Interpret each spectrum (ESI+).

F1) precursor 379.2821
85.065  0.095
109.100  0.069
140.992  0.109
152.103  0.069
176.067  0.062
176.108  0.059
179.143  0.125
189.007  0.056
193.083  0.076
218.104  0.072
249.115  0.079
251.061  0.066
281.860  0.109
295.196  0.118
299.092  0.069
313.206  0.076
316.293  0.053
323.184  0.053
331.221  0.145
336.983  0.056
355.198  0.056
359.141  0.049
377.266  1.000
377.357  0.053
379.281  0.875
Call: Tentative composition C21H40NaO4+. A better scan would help confirm this. Retention time: 625 s.

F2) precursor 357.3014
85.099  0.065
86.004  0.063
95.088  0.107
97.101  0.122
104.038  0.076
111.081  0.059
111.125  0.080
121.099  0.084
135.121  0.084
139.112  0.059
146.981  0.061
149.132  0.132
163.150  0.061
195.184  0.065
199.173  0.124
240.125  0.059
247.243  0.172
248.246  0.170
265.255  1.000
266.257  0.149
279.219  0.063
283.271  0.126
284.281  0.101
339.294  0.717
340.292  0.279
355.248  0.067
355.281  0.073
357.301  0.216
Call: Composition C21H41O4+; not identified further. A better scan would help confirm this. (p = 0.95). Retention time: 583 s.
Peak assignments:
  97.101 C7H13+
  111.081 C7H11O+
  139.112 C9H15O+
  149.132 C11H17+
  163.150 C12H19+
  247.243 C18H31+
  265.255 C18H33O+
  339.294 C21H39O3+
  357.301 precursor

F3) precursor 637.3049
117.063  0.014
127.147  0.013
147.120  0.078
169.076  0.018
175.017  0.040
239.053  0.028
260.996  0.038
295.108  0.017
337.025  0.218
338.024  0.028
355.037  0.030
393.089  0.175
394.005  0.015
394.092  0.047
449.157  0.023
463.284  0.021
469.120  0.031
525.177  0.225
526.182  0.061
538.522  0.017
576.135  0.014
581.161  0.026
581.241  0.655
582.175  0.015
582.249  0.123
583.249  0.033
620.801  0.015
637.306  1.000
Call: Tentative composition C33H51O8P2+. (p = 0.58). Retention time: 615 s.
Candidates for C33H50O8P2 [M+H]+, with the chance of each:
  47% CC(C)(C)c1ccc(OP2(=O)OCC3(CO2)COP(=O)(Oc2ccc(C(C)(C)C)cc2C(C)(C)C)OC3)c(C(C)(C)C)c1
  53% other
Peak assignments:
  393.089 C15H23O8P2+
  469.120 C21H27O8P2+
  525.177 C25H35O8P2+
  581.241 C29H43O8P2+
  637.306 precursor

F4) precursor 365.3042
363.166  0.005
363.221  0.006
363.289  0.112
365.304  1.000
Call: Composition C21H42NaO3+; not identified further. This ion alone may not settle the call. Retention time: 623 s.

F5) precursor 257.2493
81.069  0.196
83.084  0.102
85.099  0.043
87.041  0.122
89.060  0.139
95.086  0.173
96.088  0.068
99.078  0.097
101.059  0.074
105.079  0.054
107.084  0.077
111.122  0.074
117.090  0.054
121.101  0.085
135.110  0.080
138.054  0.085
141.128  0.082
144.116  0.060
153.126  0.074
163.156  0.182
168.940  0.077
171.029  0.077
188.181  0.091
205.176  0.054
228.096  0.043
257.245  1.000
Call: Small ions: 89.060 C4H9O2+. Possible markers: 89.060 (polyethylene glycol unit). Retention time: 618 s.

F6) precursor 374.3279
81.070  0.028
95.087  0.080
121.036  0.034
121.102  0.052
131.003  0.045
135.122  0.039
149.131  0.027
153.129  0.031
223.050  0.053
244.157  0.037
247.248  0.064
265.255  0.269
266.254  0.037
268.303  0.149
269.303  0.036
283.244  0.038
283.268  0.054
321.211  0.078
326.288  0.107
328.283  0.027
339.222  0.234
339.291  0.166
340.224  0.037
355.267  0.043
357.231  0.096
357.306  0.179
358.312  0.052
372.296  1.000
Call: Composition C21H44NO4+; not identified further. Much of the strong signal is not assigned to this ion. Retention time: 593 s.

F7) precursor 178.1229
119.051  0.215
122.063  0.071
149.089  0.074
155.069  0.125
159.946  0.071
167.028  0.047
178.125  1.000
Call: Composition C11H16NO+; not identified further. A better scan would help confirm this. Retention time: 601 s.

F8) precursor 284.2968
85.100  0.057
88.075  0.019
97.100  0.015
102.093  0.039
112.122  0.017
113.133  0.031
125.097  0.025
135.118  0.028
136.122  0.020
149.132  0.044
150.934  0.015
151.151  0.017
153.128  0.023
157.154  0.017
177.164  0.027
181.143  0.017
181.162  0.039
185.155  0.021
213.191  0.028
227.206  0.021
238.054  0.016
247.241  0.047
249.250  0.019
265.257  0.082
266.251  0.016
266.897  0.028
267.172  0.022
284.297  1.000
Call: Composition C18H38NO+; not identified further. A better scan would help confirm this. Retention time: 627 s.

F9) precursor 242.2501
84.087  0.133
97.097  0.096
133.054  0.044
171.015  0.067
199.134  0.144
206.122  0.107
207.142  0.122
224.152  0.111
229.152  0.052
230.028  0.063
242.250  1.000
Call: Tentative composition C15H32NO+. A better scan would help confirm this. Retention time: 613 s.

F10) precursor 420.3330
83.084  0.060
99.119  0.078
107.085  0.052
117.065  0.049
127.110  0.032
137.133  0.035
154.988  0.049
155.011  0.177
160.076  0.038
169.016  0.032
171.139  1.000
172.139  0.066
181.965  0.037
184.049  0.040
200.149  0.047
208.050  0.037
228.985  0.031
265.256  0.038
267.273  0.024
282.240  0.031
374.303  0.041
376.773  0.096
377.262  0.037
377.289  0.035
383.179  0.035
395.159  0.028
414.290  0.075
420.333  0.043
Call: [M+NH4]+ of C22H42O6; best candidate, uncertain: Triethylene glycol bis(2-ethylhexanoate), CCCCC(CC)C(=O)OCCOCCOCCOC(=O)C(CC)CCCC. A better scan would help confirm this. (p = 0.55). Retention time: 605 s.
Candidates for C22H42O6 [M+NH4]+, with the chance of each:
  55% Triethylene glycol bis(2-ethylhexanoate), CCCCC(CC)C(=O)OCCOCCOCCOC(=O)C(CC)CCCC
  45% other
Peak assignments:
  99.119 C7H15+
  107.085 C8H11+
  171.139 C10H19O2+
  420.333 precursor

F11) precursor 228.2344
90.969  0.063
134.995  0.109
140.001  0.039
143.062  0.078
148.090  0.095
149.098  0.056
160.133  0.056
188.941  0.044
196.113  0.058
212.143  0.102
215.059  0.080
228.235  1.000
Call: Tentative composition C14H30NO+. A better scan would help confirm this. Retention time: 580 s.

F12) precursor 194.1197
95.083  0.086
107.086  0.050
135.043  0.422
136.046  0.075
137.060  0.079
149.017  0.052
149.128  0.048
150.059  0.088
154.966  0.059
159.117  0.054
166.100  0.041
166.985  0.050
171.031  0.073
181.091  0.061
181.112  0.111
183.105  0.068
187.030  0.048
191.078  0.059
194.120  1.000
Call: Composition C11H16NO2+; not identified further. A better scan would help confirm this. Retention time: 586 s.

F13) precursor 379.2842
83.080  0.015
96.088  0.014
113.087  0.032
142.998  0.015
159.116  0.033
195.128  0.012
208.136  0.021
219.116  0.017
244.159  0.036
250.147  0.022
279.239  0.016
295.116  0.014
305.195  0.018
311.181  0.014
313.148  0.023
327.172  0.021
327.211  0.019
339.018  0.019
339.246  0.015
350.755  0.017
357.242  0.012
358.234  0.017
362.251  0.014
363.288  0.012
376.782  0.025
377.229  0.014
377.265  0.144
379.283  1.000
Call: Tentative composition C21H40NaO4+. A better scan would help confirm this. Retention time: 581 s.

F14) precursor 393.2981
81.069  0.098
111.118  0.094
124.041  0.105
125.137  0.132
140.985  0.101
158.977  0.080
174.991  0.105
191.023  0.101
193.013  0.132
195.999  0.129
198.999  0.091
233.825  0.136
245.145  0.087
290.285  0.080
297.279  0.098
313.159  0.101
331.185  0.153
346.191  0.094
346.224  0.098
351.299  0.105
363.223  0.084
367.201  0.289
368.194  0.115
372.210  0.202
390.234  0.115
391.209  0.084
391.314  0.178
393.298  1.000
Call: Tentative composition C22H42NaO4+. This ion alone may not settle the call. Much of the strong signal is not assigned to this ion. Retention time: 622 s.

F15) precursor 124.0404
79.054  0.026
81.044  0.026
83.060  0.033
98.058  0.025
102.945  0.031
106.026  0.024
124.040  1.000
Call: Composition C6H6NO2+; not identified further. A better scan would help confirm this. Retention time: 600 s.

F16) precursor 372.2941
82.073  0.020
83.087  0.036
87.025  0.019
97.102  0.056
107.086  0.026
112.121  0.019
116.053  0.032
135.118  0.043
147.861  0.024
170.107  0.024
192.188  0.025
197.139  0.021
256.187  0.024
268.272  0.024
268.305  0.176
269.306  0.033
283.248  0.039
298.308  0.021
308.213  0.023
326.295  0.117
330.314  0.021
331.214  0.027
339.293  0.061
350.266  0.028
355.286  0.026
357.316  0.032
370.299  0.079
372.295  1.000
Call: Composition C21H42NO2S+; not identified further. A better scan would help confirm this. Retention time: 587 s.

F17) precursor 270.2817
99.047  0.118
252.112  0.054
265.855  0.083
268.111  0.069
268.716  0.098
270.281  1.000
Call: Tentative composition C17H36NO+. A better scan would help confirm this. Retention time: 623 s.

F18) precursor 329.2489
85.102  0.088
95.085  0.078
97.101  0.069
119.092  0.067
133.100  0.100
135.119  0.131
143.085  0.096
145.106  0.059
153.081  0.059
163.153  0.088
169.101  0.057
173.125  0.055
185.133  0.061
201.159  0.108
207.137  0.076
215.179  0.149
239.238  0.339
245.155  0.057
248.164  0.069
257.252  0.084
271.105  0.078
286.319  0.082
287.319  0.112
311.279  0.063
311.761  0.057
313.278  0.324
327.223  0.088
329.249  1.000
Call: Tentative composition C22H33O2+. Retention time: 582 s.

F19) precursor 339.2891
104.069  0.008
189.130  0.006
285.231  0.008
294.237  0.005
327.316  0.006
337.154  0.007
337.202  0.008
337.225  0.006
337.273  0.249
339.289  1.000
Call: Composition C21H39O3+; not identified further. A better scan would help confirm this. Retention time: 616 s.

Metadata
Species: Mus musculus
Acquired on: maXis
Antibiotics: none
Genotype: Cd8a knockout
Method: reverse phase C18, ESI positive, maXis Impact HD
Health: CD8KO
Treatment: normal chow diet
Extract: ethanol-water (9:1)
Time: 11 months
Material: feces
Strain: C57Bl/6
Data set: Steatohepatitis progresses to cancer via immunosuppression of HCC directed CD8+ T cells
